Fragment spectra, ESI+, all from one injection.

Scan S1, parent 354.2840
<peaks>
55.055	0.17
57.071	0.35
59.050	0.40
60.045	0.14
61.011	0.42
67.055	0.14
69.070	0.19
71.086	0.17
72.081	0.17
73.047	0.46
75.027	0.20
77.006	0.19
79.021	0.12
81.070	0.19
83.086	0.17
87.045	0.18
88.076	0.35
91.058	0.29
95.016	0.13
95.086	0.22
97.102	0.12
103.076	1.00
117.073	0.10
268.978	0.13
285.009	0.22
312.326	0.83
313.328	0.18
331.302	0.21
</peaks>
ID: Best ion formula, uncertain: C17H40NO6+. The call may need more than this one scan. (p = 0.56). RT 3.4 min.
Peak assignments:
m/z 55.055 C4H7+
m/z 57.071 C4H9+
m/z 59.050 C3H7O+
m/z 67.055 C5H7+
m/z 69.070 C5H9+
m/z 71.086 C5H11+
m/z 81.070 C6H9+
m/z 83.086 C6H11+
m/z 87.045 C4H7O2+
m/z 95.086 C7H11+
m/z 97.102 C7H13+
m/z 103.076 C5H11O2+

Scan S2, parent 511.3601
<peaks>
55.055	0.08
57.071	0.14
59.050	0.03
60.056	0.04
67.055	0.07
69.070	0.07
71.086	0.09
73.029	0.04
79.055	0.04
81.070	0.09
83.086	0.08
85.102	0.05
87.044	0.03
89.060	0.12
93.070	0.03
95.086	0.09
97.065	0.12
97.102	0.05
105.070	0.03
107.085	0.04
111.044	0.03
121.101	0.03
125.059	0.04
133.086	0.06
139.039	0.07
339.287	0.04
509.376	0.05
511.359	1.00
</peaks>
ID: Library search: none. Tentative formulas, best first: C27H52NaO7+, score 0.20. Small ions: 139.039 C7H7O3+, 133.086 C6H13O3+, 121.101 C9H13+, 111.044 C6H7O2+, 107.085 C8H11+, 105.070 C8H9+, 97.102 C7H13+, 97.065 C6H9O+, 95.086 C7H11+, 93.070 C7H9+, 89.060 C4H9O2+, 87.044 C4H7O2+, 85.102 C6H13+, 83.086 C6H11+, 81.070 C6H9+, 79.055 C6H7+, 73.029 C3H5O2+, 71.086 C5H11+, 69.070 C5H9+, 67.055 C5H7+, 59.050 C3H7O+, 57.071 C4H9+. RT 3.5 min.

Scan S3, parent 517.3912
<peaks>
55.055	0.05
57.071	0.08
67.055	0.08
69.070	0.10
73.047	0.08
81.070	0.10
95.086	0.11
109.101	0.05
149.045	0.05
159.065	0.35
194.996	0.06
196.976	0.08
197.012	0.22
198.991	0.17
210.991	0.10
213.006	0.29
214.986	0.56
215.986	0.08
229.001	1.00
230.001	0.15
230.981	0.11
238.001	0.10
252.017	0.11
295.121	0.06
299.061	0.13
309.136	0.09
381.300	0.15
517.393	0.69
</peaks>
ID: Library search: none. No confident formula. Small ions: 109.101 C8H13+, 95.086 C7H11+, 81.070 C6H9+, 69.070 C5H9+, 67.055 C5H7+, 57.071 C4H9+. RT 3.5 min.

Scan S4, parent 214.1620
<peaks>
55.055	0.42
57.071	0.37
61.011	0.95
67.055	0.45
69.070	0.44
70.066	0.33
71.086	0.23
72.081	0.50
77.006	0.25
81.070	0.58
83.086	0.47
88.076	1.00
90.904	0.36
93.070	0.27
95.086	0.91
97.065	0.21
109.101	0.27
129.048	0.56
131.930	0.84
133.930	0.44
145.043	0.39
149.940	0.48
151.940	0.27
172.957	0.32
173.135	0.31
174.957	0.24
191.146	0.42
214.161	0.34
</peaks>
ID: Best ion formula, uncertain: C12H24NS+. (p = 0.81). RT 3.5 min.
Peak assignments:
m/z 55.055 C4H7+
m/z 57.071 C4H9+
m/z 61.011 C2H5S+
m/z 67.055 C5H7+
m/z 69.070 C5H9+
m/z 70.066 C4H8N+
m/z 71.086 C5H11+
m/z 72.081 C4H10N+
m/z 81.070 C6H9+
m/z 83.086 C6H11+
m/z 93.070 C7H9+
m/z 95.086 C7H11+
m/z 109.101 C8H13+
m/z 173.135 C10H21S+ loss of C2H3N
m/z 214.161 C12H24NS+ precursor

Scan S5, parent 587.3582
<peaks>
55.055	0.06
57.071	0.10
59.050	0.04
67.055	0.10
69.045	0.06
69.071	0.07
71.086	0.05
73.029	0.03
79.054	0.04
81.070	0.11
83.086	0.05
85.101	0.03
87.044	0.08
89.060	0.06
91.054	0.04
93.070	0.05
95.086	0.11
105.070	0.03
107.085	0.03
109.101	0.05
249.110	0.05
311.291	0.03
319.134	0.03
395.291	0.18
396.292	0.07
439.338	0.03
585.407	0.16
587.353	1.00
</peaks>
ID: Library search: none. No confident formula. Small ions: 109.101 C8H13+, 107.085 C8H11+, 105.070 C8H9+, 95.086 C7H11+, 93.070 C7H9+, 91.054 C7H7+, 89.060 C4H9O2+, 87.044 C4H7O2+, 85.101 C6H13+, 83.086 C6H11+, 81.070 C6H9+, 79.054 C6H7+, 73.029 C3H5O2+, 71.086 C5H11+, 69.071 C5H9+, 69.045 C3H5N2+, 67.055 C5H7+, 59.050 C3H7O+, 57.071 C4H9+, 55.055 C4H7+. RT 3.5 min.

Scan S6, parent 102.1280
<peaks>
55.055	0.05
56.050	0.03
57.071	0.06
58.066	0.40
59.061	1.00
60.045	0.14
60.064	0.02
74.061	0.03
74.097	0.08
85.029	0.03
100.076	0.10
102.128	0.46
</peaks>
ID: Best ion formula, uncertain: C6H16N+. May be an in-source fragment. Some main peaks are unassigned, so the spectrum may be mixed. RT 3.5 min.

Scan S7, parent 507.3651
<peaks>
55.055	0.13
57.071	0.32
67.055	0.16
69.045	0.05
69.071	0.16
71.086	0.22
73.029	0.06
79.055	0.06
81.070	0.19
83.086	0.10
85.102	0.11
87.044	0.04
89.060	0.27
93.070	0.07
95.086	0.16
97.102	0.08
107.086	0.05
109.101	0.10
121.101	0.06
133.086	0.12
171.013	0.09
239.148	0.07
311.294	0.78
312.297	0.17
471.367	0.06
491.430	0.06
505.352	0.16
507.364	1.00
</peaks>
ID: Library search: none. Tentative formulas, best first: C28H52NaO6+, score 0.15. Small ions: 133.086 C6H13O3+, 121.101 C9H13+, 109.101 C8H13+, 107.086 C8H11+, 97.102 C7H13+, 95.086 C7H11+, 93.070 C7H9+, 89.060 C4H9O2+, 87.044 C4H7O2+, 85.102 C6H13+, 83.086 C6H11+, 81.070 C6H9+, 79.055 C6H7+, 73.029 C3H5O2+, 71.086 C5H11+, 69.071 C5H9+, 69.045 C3H5N2+, 67.055 C5H7+, 57.071 C4H9+. RT 3.5 min.

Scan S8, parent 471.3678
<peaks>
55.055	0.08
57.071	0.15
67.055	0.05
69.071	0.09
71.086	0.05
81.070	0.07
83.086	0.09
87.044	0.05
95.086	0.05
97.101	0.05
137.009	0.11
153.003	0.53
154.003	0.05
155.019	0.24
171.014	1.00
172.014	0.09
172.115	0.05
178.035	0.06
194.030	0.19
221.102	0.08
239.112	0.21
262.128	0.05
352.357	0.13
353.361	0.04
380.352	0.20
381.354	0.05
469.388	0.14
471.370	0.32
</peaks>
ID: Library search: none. No confident formula. Small ions: 87.044 C4H7O2+, 83.086 C6H11+, 81.070 C6H9+, 69.071 C5H9+, 57.071 C4H9+, 55.055 C4H7+. RT 3.5 min.

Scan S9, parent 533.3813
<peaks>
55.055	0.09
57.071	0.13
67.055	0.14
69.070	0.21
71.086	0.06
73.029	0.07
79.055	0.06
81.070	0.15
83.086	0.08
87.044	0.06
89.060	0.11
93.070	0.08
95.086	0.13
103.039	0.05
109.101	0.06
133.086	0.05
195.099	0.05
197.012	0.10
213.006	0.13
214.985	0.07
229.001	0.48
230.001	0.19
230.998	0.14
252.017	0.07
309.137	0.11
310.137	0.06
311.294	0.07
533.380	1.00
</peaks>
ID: Best ion formula, uncertain: C30H54NaO6+. The call may need more than this one scan. (p = 0.77). RT 3.5 min.
Peak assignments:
m/z 55.055 C4H7+
m/z 57.071 C4H9+
m/z 67.055 C5H7+
m/z 69.070 C5H9+
m/z 71.086 C5H11+
m/z 73.029 C3H5O2+
m/z 79.055 C6H7+
m/z 81.070 C6H9+
m/z 83.086 C6H11+
m/z 87.044 C4H7O2+
m/z 93.070 C7H9+
m/z 95.086 C7H11+
m/z 103.039 C4H7O3+
m/z 109.101 C8H13+
m/z 195.099 C9H16NaO3+
m/z 311.294 C20H39O2+
m/z 533.380 C30H54NaO6+ precursor

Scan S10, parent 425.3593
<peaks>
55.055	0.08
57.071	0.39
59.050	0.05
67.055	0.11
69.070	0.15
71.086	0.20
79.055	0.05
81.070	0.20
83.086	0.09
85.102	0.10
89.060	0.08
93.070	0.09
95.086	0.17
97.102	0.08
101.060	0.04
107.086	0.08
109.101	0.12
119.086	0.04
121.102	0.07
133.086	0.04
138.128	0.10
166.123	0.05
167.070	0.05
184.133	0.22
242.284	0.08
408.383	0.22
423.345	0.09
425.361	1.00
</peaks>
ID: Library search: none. No confident formula. Small ions: 166.123 C10H16NO+, 138.128 C9H16N+, 133.086 C6H13O3+, 121.102 C9H13+, 119.086 C9H11+, 109.101 C8H13+, 107.086 C8H11+, 101.060 C5H9O2+, 97.102 C7H13+, 95.086 C7H11+, 93.070 C7H9+, 89.060 C4H9O2+, 85.102 C6H13+, 83.086 C6H11+, 81.070 C6H9+, 79.055 C6H7+, 71.086 C5H11+, 69.070 C5H9+, 67.055 C5H7+, 59.050 C3H7O+, 57.071 C4H9+. RT 3.5 min.

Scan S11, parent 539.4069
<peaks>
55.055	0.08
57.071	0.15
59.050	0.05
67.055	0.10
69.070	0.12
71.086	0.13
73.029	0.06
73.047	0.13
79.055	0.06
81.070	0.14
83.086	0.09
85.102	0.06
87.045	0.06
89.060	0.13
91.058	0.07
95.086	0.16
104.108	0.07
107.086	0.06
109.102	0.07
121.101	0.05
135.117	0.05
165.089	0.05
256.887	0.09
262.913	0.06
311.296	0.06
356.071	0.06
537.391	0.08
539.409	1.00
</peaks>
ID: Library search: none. No confident formula. Small ions: 135.117 C10H15+, 121.101 C9H13+, 109.102 C8H13+, 107.086 C8H11+, 104.108 C5H14NO+, 95.086 C7H11+, 89.060 C4H9O2+, 87.045 C4H7O2+, 85.102 C6H13+, 83.086 C6H11+, 81.070 C6H9+, 79.055 C6H7+, 73.029 C3H5O2+, 71.086 C5H11+, 69.070 C5H9+, 67.055 C5H7+. RT 3.5 min.

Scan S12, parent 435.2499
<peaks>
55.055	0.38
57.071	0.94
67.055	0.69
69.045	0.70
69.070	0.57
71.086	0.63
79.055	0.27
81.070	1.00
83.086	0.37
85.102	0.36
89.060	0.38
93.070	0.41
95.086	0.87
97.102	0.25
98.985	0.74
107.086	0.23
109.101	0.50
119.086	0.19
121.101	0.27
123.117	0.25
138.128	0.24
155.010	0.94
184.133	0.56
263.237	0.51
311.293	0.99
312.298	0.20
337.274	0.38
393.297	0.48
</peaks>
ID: Likely formula C21H39O7P ([M+H]+, ion C21H40O7P+). This scan alone may not settle the call. (p = 0.83). RT 3.5 min.
Peak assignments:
m/z 55.055 C4H7+
m/z 57.071 C4H9+
m/z 67.055 C5H7+
m/z 69.070 C5H9+
m/z 71.086 C5H11+
m/z 79.055 C6H7+
m/z 81.070 C6H9+
m/z 83.086 C6H11+
m/z 85.102 C6H13+
m/z 89.060 C4H9O2+
m/z 93.070 C7H9+
m/z 95.086 C7H11+
m/z 97.102 C7H13+
m/z 98.985 H4O4P+
m/z 107.086 C8H11+
m/z 109.101 C8H13+
m/z 119.086 C9H11+
m/z 121.101 C9H13+
m/z 123.117 C9H15+
m/z 155.010 C3H8O5P+
m/z 263.237 C18H31O+
m/z 337.274 C21H37O3+ loss of H3PO4

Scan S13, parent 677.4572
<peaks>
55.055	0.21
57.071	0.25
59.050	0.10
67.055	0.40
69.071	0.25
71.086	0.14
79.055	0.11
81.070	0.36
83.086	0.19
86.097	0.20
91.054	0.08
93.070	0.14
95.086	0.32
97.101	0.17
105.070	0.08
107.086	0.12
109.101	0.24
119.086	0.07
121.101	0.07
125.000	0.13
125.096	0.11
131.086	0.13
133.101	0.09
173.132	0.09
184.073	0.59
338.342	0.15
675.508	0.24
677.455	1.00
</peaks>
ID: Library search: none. No confident formula. Small ions: 173.132 C13H17+, 133.101 C10H13+, 131.086 C10H11+, 121.101 C9H13+, 119.086 C9H11+, 109.101 C8H13+, 107.086 C8H11+, 105.070 C8H9+, 97.101 C7H13+, 95.086 C7H11+, 93.070 C7H9+, 91.054 C7H7+, 86.097 C5H12N+, 83.086 C6H11+, 81.070 C6H9+, 79.055 C6H7+, 71.086 C5H11+, 69.071 C5H9+, 67.055 C5H7+, 59.050 C3H7O+, 57.071 C4H9+, 55.055 C4H7+. RT 3.5 min.

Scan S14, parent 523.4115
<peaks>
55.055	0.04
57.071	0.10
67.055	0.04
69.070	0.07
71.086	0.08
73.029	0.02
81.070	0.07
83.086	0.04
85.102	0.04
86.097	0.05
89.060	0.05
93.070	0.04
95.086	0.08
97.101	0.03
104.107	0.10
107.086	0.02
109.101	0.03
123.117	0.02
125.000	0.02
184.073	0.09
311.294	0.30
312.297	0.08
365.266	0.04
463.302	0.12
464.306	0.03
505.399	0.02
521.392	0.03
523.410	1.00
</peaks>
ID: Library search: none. No confident formula. Small ions: 123.117 C9H15+, 109.101 C8H13+, 107.086 C8H11+, 104.107 C5H14NO+, 97.101 C7H13+, 95.086 C7H11+, 93.070 C7H9+, 89.060 C4H9O2+, 86.097 C5H12N+, 85.102 C6H13+, 83.086 C6H11+, 81.070 C6H9+, 73.029 C3H5O2+, 71.086 C5H11+, 69.070 C5H9+, 67.055 C5H7+, 57.071 C4H9+, 55.055 C4H7+. RT 3.6 min.

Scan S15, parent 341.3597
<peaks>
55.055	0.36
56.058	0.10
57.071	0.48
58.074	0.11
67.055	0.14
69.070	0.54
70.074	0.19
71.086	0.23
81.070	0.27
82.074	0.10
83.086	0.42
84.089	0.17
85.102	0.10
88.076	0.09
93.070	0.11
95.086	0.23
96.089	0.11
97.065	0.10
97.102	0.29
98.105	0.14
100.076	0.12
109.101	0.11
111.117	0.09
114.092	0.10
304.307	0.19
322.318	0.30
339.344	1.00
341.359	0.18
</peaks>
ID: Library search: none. No confident formula. Small ions: 114.092 C6H12NO+, 111.117 C8H15+, 109.101 C8H13+, 100.076 C5H10NO+, 97.102 C7H13+, 97.065 C6H9O+, 95.086 C7H11+, 93.070 C7H9+, 88.076 C4H10NO+, 85.102 C6H13+, 83.086 C6H11+, 81.070 C6H9+, 71.086 C5H11+, 69.070 C5H9+, 67.055 C5H7+, 57.071 C4H9+, 55.055 C4H7+. RT 3.6 min.

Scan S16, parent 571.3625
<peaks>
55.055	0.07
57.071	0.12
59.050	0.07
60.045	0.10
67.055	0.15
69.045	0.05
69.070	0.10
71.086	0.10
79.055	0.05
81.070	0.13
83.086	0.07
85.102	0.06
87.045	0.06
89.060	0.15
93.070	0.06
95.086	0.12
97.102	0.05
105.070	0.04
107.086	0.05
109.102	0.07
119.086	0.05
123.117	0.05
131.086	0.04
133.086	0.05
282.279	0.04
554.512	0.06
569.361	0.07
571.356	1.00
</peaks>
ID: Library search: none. No confident formula. Small ions: 133.086 C6H13O3+, 131.086 C10H11+, 123.117 C9H15+, 119.086 C9H11+, 107.086 C8H11+, 105.070 C8H9+, 97.102 C7H13+, 95.086 C7H11+, 93.070 C7H9+, 89.060 C4H9O2+, 87.045 C4H7O2+, 85.102 C6H13+, 83.086 C6H11+, 81.070 C6H9+, 79.055 C6H7+, 71.086 C5H11+, 69.070 C5H9+, 69.045 C3H5N2+, 67.055 C5H7+, 60.045 C2H6NO+, 59.050 C3H7O+, 57.071 C4H9+, 55.055 C4H7+. RT 3.6 min.

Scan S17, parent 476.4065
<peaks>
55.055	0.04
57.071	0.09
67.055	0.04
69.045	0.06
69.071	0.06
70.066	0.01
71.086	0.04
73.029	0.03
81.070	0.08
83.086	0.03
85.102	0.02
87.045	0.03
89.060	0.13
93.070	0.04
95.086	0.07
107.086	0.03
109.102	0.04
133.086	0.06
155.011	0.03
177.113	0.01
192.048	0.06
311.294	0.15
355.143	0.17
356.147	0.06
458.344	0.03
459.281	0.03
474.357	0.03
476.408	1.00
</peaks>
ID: Ion formula C28H55NNaO3+; adduct and structure open. Class: Fatty Acyls. This ion alone may not settle the call. (p = 0.98). RT 3.6 min.
Peak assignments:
m/z 55.055 C4H7+
m/z 57.071 C4H9+
m/z 67.055 C5H7+
m/z 69.071 C5H9+
m/z 70.066 C4H8N+
m/z 71.086 C5H11+
m/z 73.029 C3H5O2+
m/z 81.070 C6H9+
m/z 83.086 C6H11+
m/z 85.102 C6H13+
m/z 87.045 C4H7O2+
m/z 93.070 C7H9+
m/z 95.086 C7H11+
m/z 107.086 C8H11+
m/z 109.102 C8H13+
m/z 476.408 C28H55NNaO3+ precursor

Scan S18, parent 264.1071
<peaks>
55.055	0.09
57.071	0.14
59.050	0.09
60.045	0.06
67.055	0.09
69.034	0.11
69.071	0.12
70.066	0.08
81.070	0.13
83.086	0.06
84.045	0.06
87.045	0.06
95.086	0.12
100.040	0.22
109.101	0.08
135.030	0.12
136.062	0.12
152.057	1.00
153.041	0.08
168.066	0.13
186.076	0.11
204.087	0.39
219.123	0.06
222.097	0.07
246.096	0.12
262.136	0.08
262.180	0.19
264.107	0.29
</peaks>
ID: Best ion formula, uncertain: C10H18NO7+. The call may need more than this one scan. (p = 0.65). RT 3.6 min.
Peak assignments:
m/z 55.055 C4H7+
m/z 57.071 C4H9+
m/z 59.050 C3H7O+
m/z 60.045 C2H6NO+
m/z 67.055 C5H7+
m/z 69.034 C4H5O+
m/z 69.071 C5H9+
m/z 70.066 C4H8N+
m/z 81.070 C6H9+
m/z 83.086 C6H11+
m/z 84.045 C4H6NO+
m/z 87.045 C4H7O2+
m/z 95.086 C7H11+
m/z 100.040 C4H6NO2+
m/z 109.101 C8H13+
m/z 152.057 C4H10NO5+
m/z 168.066 C8H10NO3+ loss of C2H8O4
m/z 186.076 C8H12NO4+ loss of C2H6O3
m/z 204.087 C8H14NO5+ loss of C2H4O2
m/z 222.097 C8H16NO6+ loss of C2H2O
m/z 264.107 C10H18NO7+ precursor

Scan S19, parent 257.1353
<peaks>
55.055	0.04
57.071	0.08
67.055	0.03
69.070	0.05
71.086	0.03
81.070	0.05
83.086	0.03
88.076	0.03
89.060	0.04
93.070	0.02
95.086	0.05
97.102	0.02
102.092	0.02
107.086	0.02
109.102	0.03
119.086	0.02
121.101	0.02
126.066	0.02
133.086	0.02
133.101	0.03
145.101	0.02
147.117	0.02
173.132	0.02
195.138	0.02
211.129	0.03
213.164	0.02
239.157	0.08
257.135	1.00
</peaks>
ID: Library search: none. No confident formula. Small ions: 173.132 C13H17+, 147.117 C11H15+, 145.101 C11H13+, 133.101 C10H13+, 133.086 C6H13O3+, 126.066 C5H8N3O+, 121.101 C9H13+, 119.086 C9H11+, 107.086 C8H11+, 97.102 C7H13+, 95.086 C7H11+, 93.070 C7H9+, 89.060 C4H9O2+, 88.076 C4H10NO+, 83.086 C6H11+, 81.070 C6H9+, 71.086 C5H11+, 69.070 C5H9+, 67.055 C5H7+, 57.071 C4H9+, 55.055 C4H7+. RT 3.6 min.

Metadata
Acquired on: Q Exactive
Run type: blank
Method: C8 column, positive mode, Q Exactive
Title: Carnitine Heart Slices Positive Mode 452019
